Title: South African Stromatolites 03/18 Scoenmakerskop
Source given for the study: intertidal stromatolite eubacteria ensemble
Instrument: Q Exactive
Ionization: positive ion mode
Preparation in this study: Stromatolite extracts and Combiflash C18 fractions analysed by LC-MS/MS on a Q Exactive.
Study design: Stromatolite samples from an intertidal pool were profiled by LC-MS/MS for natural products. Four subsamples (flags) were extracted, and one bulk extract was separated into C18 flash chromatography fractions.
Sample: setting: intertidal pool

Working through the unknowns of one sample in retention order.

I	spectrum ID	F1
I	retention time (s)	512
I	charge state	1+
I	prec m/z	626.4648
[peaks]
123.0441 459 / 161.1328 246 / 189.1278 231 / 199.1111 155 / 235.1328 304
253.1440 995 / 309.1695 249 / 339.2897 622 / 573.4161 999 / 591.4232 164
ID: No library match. Candidate ion formulas, none certain: C35H64NO8+ (score 0.20, explains 85%). Low-mass fragments fit 161.1328 C12H17+, 123.0441 C7H7O2+.

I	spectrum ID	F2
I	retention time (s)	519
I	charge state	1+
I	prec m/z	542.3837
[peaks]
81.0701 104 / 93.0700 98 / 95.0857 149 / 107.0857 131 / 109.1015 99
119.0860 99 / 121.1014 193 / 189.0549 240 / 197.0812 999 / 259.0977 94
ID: Tentative composition C33H52NO5+. Confidence 0.82.
Annotated peaks: 81.0701 C6H9+; 93.0700 C7H9+; 95.0857 C7H11+; 107.0857 C8H11+; 109.1015 C8H13+; 119.0860 C9H11+; 189.0549 C11H9O3+; 197.0812 C10H13O4+; 259.0977 C15H15O4+

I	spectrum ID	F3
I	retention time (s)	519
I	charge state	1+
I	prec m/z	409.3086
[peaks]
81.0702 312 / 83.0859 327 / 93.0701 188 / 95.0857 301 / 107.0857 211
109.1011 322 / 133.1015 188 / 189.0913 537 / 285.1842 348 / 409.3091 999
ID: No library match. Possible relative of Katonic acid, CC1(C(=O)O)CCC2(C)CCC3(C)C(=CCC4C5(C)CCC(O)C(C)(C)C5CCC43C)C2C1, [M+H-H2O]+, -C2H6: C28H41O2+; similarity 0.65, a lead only. Formula: undetermined. Low-mass fragments fit 133.1015 C10H13+, 109.1011 C8H13+, 107.0857 C8H11+, 95.0857 C7H11+, 93.0701 C7H9+, 83.0859 C6H11+, 81.0702 C6H9+.

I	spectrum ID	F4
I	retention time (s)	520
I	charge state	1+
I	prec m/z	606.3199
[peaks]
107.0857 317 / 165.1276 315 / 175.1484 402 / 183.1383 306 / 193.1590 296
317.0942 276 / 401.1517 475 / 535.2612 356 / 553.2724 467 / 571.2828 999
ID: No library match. Candidate ion formulas, none certain: C32H49NO8P+ (score 0.37, explains 100%). Neutral losses: H2O + NH3 to 571.2828. Low-mass fragments fit 165.1276 C11H17O+, 107.0857 C8H11+.

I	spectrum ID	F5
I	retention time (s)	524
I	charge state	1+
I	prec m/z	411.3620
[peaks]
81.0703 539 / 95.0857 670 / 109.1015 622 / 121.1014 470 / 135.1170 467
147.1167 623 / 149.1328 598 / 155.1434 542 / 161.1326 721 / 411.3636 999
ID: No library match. Formula: undetermined. Low-mass fragments fit 161.1326 C12H17+, 155.1434 C10H19O+, 149.1328 C11H17+, 147.1167 C11H15+, 135.1170 C10H15+, 109.1015 C8H13+, 95.0857 C7H11+, 81.0703 C6H9+.

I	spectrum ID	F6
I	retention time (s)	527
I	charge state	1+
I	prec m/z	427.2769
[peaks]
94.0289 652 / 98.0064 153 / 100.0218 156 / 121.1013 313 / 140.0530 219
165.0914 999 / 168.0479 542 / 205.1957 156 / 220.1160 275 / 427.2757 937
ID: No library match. Formula: undetermined. Low-mass fragments fit 165.0914 C10H13O2+, 94.0289 C5H4NO+.

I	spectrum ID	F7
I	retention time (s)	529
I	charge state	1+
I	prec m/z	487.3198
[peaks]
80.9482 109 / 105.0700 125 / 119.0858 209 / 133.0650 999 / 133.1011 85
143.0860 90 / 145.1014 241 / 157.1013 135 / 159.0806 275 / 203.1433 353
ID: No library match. Candidate ion formulas, none certain: C25H47N2O5S+ (score 0.22, explains 96%); C26H48O6P+ (score 0.13, explains 96%); C33H43O3+ (score 0.12, explains 96%). Low-mass fragments fit 157.1013 C12H13+, 145.1014 C11H13+, 143.0860 C11H11+, 133.1011 C10H13+, 119.0858 C9H11+, 105.0700 C8H9+.

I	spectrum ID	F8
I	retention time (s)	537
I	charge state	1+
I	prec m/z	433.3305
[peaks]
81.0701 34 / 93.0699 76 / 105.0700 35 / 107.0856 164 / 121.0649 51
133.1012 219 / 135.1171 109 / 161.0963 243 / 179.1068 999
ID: Likely formula C27H44O4 ([M+H]+, ion C27H45O4+). Confidence 0.76.
Annotated peaks: 93.0699 C7H9+; 107.0856 C8H11+; 121.0649 C8H9O+; 133.1012 C10H13+; 135.1171 C10H15+; 161.0963 C11H13O+; 179.1068 C11H15O2+

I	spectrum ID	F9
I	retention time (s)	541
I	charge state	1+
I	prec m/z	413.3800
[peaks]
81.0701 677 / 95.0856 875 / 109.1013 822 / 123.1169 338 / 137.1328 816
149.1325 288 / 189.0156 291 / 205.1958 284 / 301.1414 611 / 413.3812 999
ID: Tentative composition C29H49O+. A better scan would help confirm this. Confidence 0.69.
Annotated peaks: 81.0701 C6H9+; 95.0856 C7H11+; 109.1013 C8H13+; 123.1169 C9H15+; 137.1328 C10H17+; 149.1325 C11H17+; 205.1958 C15H25+; 413.3812 C29H49O+ precursor

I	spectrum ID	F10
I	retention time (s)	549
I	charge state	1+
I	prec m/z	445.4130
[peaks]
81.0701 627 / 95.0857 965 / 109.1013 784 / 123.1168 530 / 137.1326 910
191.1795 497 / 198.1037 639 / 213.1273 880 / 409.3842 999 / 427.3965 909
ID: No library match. Formula: undetermined. Low-mass fragments fit 137.1326 C10H17+, 123.1168 C9H15+, 109.1013 C8H13+, 95.0857 C7H11+, 81.0701 C6H9+.

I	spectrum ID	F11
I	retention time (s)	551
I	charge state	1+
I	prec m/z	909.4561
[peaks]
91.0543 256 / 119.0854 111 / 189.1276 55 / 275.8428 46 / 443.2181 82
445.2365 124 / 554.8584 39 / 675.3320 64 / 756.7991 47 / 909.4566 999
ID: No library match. Formula: undetermined. Low-mass fragments fit 119.0854 C9H11+, 91.0543 C7H7+.

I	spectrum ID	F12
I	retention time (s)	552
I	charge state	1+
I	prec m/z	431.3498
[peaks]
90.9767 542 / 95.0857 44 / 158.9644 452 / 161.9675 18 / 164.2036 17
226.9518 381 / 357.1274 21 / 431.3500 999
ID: Composition C26H48NaO3+; not identified further. This ion alone may not settle the call. Some main peaks are unassigned, so the spectrum may be mixed.

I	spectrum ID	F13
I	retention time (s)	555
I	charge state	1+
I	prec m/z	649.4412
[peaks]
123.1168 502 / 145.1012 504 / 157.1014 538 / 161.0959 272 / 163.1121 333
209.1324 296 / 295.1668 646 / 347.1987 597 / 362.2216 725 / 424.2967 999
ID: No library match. Formula: undetermined. Low-mass fragments fit 163.1121 C11H15O+, 157.1014 C12H13+, 145.1012 C11H13+, 123.1168 C9H15+.

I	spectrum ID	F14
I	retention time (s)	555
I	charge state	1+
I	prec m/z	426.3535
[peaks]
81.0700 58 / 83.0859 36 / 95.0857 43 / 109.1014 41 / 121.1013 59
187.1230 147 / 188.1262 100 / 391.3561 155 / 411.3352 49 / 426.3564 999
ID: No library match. Formula: undetermined. Low-mass fragments fit 109.1014 C8H13+, 95.0857 C7H11+, 83.0859 C6H11+, 81.0700 C6H9+.

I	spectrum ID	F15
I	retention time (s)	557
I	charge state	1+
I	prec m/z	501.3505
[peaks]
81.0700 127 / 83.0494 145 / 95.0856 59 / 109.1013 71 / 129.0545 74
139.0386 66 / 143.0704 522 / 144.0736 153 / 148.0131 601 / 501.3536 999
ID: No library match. Formula: undetermined. Low-mass fragments fit 143.0704 C7H11O3+, 129.0545 C6H9O3+, 109.1013 C8H13+, 95.0856 C7H11+, 83.0494 C5H7O+, 81.0700 C6H9+.
